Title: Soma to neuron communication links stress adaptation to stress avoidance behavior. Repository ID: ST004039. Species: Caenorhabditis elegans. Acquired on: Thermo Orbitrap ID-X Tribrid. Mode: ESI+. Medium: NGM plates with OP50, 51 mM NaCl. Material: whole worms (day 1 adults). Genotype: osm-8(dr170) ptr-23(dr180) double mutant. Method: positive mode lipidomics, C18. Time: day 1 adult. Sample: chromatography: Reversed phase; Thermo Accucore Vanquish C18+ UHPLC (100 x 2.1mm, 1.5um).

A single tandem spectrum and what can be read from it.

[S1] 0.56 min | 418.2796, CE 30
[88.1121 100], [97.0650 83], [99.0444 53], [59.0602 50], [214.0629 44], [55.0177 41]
Best ion formula, uncertain: C21H40NO7+. A better scan would help confirm this. The spectrum may be mixed.
Peak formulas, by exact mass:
  m/z 55.0177 C3H3O+
  m/z 88.1121 C5H14N+
  m/z 97.0650 C6H9O+
  m/z 99.0444 C5H7O2+
